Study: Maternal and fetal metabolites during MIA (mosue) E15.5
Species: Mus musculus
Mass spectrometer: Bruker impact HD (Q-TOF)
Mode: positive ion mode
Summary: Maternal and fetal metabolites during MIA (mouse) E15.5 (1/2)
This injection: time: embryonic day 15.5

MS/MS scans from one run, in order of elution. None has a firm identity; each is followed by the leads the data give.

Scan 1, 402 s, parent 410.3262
357.279 (1.00) = C24H37O2+ (2 H2O + NH3 lost)
358.282 (0.22)
375.290 (0.12) = C24H39O3+ (H2O + NH3 lost)
410.327 (0.10) = C24H44NO4+ precursor
149.132 (0.05) = C11H17+
215.179 (0.05) = C16H23+
339.269 (0.05)
161.132 (0.04) = C12H17+
243.213 (0.04)
135.117 (0.04) = C10H15+
Likely ChenoDeoxyCholic acid, CC(CCC(=O)O)C1CCC2C3C(O)CC4CC(O)CCC4(C)C3CCC12C or a close isomer (C24H40O4, [M+NH4]+). A better scan would help confirm this.
Candidates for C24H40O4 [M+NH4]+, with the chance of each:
Deoxycholic acid, CC(CCC(=O)O)C1CCC2C3CCC4CC(O)CCC4(C)C3CC(O)C12C 0.30
ChenoDeoxyCholic acid, CC(CCC(=O)O)C1CCC2C3C(O)CC4CC(O)CCC4(C)C3CCC12C 0.08
Hyodeoxycholic acid, CC(CCC(=O)O)C1CCC2C3CC(O)C4CC(O)CCC4(C)C3CCC12C 0.08
CC(CCC(=O)O)C1CCC2C3CCC4CC(O)CCC4(C)C3C(O)CC12C 0.04
something else 0.50

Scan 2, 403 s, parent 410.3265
357.279 (1.00) = C24H37O2+ (2 H2O + NH3 lost)
358.283 (0.22)
375.291 (0.11)
410.321 (0.07)
339.269 (0.06)
215.182 (0.05)
247.171 (0.05)
161.132 (0.05) = C12H17+
355.265 (0.05)
373.277 (0.05)
Likely ChenoDeoxyCholic acid, CC(CCC(=O)O)C1CCC2C3C(O)CC4CC(O)CCC4(C)C3CCC12C or a close isomer (C24H40O4, [M+NH4]+).
Candidates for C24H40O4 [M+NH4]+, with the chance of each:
Deoxycholic acid, CC(CCC(=O)O)C1CCC2C3CCC4CC(O)CCC4(C)C3CC(O)C12C 0.30
ChenoDeoxyCholic acid, CC(CCC(=O)O)C1CCC2C3C(O)CC4CC(O)CCC4(C)C3CCC12C 0.09
Hyodeoxycholic acid, CC(CCC(=O)O)C1CCC2C3CC(O)C4CC(O)CCC4(C)C3CCC12C 0.09
CC(CCC(=O)O)C1CCC2C3CCC4CC(O)CCC4(C)C3C(O)CC12C 0.05
something else 0.47

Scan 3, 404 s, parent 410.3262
357.278 (1.00) = C24H37O2+ (2 H2O + NH3 lost)
358.281 (0.20)
355.264 (0.19)
373.274 (0.13)
375.286 (0.12)
408.309 (0.10)
215.178 (0.08)
410.328 (0.08) = C24H44NO4+ precursor
337.253 (0.07)
339.271 (0.07)
Tentative composition C24H44NO4+. The call may need more than this one scan.
Candidates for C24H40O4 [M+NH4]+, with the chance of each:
Deoxycholic acid, CC(CCC(=O)O)C1CCC2C3CCC4CC(O)CCC4(C)C3CC(O)C12C 0.22
ChenoDeoxyCholic acid, CC(CCC(=O)O)C1CCC2C3C(O)CC4CC(O)CCC4(C)C3CCC12C 0.05
Hyodeoxycholic acid, CC(CCC(=O)O)C1CCC2C3CC(O)C4CC(O)CCC4(C)C3CCC12C 0.05
CC(CCC(=O)O)C1CCC2C3CCC4CC(O)CCC4(C)C3C(O)CC12C 0.03
something else 0.65

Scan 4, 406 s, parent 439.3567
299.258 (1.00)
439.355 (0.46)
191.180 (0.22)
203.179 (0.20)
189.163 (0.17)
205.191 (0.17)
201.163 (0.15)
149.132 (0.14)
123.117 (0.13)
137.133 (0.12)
By mass alone: 149.132 C11H17+, 123.117 C9H15+.

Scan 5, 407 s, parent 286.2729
286.275 (1.00) = C17H36NO2+ precursor
256.264 (0.26) = C16H34NO+ (CH2O lost)
268.264 (0.17) = C17H34NO+ (H2O lost)
240.269 (0.08) = C16H34N+ (CH2O2 lost)
269.263 (0.08)
257.265 (0.04)
83.084 (0.04)
236.134 (0.04)
100.859 (0.03)
225.169 (0.03)
Tentatively the lipid SPB 17:1;O2 (C17H35NO2, [M+H]+). A better scan would help confirm this.

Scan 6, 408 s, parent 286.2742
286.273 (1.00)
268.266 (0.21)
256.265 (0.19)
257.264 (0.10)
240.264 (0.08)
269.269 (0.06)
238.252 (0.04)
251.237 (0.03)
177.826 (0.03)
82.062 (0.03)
Ion formula C17H36NO2+; adduct and structure open.

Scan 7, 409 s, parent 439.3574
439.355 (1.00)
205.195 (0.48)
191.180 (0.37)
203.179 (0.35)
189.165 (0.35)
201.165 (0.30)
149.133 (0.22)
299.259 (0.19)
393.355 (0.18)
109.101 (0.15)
Ion formula C30H47O2+; adduct and structure open. A better scan would help confirm this.

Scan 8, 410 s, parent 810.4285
439.358 (1.00) = C30H47O2+
810.426 (0.70) = C41H64NO15+ precursor
205.196 (0.48) = C15H25+
440.360 (0.32)
191.181 (0.32)
377.035 (0.29) = C13H13O13+
189.163 (0.29) = C14H21+
201.163 (0.28) = C15H21+
247.169 (0.27) = C16H23O2+
203.180 (0.24)
Tentative composition C41H64NO15+.
Candidates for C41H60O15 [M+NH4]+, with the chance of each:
Betavulgaroside II, CC1(C)CCC2(C(=O)O)CCC3(C)C(=CCC4C5(C)CCC(OC6OC(C(=O)O)C7OC(O)(C(=O)O)C(OCC(=O)O)OC7C6O)C(C)(C)C5CCC43C)C2C1 0.19
CC1(C)CCC2(C(=O)OC3OC(C(=O)O)C(O)C(O)C3O)CCC3(C)C(=CCC4C5(C)CCC(OC6OC(C(=O)O)C(=O)OC6O)C(C)(C)C5CCC43C)C2C1 (in silico) 0.03
something else 0.78

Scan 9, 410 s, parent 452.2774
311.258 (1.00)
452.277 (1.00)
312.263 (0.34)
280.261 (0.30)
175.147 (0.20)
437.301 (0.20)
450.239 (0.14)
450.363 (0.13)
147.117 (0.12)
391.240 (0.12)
Tentative composition C21H43NO7P+.

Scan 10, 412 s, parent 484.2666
299.259 (1.00) = C18H35O3+
484.265 (0.29) = C21H43NO9P+ precursor
300.262 (0.20)
379.228 (0.19)
88.039 (0.13) = C3H6NO2+
466.250 (0.13)
106.050 (0.13) = C3H8NO3+
155.013 (0.12)
312.255 (0.11)
173.021 (0.09) = C3H10O6P+
Tentatively the lipid LPS 15:0 (C21H42NO9P, [M+H]+). The call may need more than this one scan.

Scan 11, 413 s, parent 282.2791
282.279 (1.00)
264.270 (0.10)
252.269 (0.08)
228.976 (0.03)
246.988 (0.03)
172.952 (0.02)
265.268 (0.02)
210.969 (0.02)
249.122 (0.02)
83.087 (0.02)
Ion formula C18H36NO+; adduct and structure open.

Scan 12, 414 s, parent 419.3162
401.305 (1.00) = C26H41O3+ (H2O lost)
383.294 (0.87) = C26H39O2+ (2 H2O lost)
159.116 (0.50) = C12H15+
419.320 (0.34)
199.148 (0.28) = C15H19+
355.260 (0.26)
145.100 (0.23) = C11H13+
147.120 (0.20)
402.313 (0.19) = C26H42O3+•
161.136 (0.18)
Ion formula C26H43O4+; adduct and structure open. A better scan would help confirm this.
Candidates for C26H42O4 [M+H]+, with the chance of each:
CC(=O)C1CC(O)CC2CCC3C4CCC(C(C)CCC(=O)O)C4(C)CCC3C21C 0.06
CCC1C(=O)C2C3CCC(C(C)CCC(=O)O)C3(C)CCC2C2(C)CCC(O)CC12 0.05
something else 0.89

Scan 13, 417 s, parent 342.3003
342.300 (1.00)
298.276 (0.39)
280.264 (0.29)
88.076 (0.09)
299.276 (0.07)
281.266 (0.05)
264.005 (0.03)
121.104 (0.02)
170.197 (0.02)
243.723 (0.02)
Ion formula C20H40NO3+; adduct and structure open. A better scan would help confirm this.

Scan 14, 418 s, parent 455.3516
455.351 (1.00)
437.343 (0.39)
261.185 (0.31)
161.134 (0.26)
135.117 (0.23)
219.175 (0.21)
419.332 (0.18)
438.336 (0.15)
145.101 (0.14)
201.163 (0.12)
Tentative composition C30H47O3+. A better scan would help confirm this.

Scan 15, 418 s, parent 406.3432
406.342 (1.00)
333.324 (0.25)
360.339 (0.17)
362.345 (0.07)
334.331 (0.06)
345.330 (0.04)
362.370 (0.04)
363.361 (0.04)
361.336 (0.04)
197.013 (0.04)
Unknown.

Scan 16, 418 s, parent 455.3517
455.349 (1.00)
437.341 (0.60) = C30H45O2+ (H2O lost)
261.184 (0.49) = C17H25O2+
95.085 (0.19) = C7H11+
135.117 (0.19) = C10H15+
419.326 (0.15)
438.347 (0.14) = C30H46O2+•
193.161 (0.14)
149.132 (0.14) = C11H17+
243.175 (0.13)
Ion C30H47O3+, likely [M+H]+ of C30H46O3; structure open.

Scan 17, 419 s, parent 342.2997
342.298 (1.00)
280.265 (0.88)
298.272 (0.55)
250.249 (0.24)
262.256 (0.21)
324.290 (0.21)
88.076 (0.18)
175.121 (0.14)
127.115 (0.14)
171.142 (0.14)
Ion formula C20H40NO3+; adduct and structure open.

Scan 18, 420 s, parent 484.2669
299.258 (1.00) = C18H35O3+
484.266 (0.37) = C21H43NO9P+ precursor
379.222 (0.29)
466.257 (0.24) = C21H41NO8P+ (H2O lost)
88.039 (0.19) = C3H6NO2+
106.049 (0.19) = C3H8NO3+
300.261 (0.16)
312.254 (0.12) = C18H34NO3+
155.008 (0.07)
173.021 (0.06) = C3H10O6P+
Tentatively the lipid LPS 15:0 (C21H42NO9P, [M+H]+).

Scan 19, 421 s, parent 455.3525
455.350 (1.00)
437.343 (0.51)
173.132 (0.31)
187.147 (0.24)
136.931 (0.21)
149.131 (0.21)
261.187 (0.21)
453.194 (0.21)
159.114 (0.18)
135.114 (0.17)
Tentative composition C30H47O3+.

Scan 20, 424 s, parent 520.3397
184.073 (1.00) = C5H15NO4P+
520.338 (0.67) = C26H51NO7P+ precursor
185.077 (0.07)
125.000 (0.06) = C2H6O4P+
86.094 (0.03)
Tentative composition C26H51NO7P+. The call may need more than this one scan.

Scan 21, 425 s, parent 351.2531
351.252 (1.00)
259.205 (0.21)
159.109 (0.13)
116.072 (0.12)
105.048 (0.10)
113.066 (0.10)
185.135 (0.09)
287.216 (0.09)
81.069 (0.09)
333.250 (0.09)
Tentative composition C21H35O4+.

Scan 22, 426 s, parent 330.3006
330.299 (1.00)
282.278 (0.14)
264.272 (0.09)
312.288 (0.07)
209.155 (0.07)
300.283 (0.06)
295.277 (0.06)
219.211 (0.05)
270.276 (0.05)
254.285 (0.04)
Tentative composition C19H40NO3+.

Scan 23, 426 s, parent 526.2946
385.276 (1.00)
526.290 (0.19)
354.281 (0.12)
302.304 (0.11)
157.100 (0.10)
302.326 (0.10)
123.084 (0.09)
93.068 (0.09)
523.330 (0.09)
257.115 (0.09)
Precursor loses C2H8NO4P to 385.276.

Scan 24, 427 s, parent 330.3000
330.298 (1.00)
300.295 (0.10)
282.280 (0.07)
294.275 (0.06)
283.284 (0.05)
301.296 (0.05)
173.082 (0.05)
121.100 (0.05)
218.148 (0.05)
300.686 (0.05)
By mass alone: 121.100 C9H13+.

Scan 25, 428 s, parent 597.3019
337.274 (1.00) = C21H37O3+
579.292 (0.34) = C27H48O11P+ (H2O lost)
338.277 (0.25)
98.984 (0.09) = H4O4P+
595.354 (0.08)
597.306 (0.07) = C27H50O12P+ precursor
335.078 (0.07)
155.009 (0.06)
580.292 (0.06)
578.351 (0.06)
Tentatively the lipid LPI 18:2 (C27H49O12P, [M+H]+).

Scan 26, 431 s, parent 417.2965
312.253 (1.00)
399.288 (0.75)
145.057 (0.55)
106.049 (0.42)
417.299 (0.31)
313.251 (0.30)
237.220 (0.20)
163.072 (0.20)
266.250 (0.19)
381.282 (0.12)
By mass alone: 106.049 C3H8NO3+.

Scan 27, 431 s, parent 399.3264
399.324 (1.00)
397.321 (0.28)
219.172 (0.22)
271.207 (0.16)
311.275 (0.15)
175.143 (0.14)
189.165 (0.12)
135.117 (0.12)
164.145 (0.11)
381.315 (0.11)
Precursor loses H2O to 381.315. By mass alone: 135.117 C10H15+.

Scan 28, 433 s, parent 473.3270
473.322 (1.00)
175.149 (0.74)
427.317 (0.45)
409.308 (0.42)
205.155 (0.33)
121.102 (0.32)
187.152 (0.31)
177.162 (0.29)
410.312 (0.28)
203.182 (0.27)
Unknown.

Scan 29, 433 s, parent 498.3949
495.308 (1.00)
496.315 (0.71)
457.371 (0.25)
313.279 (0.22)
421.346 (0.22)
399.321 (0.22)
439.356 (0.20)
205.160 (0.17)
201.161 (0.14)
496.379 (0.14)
Not annotated.

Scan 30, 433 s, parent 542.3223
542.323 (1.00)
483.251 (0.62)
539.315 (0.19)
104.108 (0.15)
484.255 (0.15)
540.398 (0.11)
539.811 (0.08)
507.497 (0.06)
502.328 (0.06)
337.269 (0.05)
Ion formula C26H50NNaO7P+; adduct and structure open. A better scan would help confirm this.
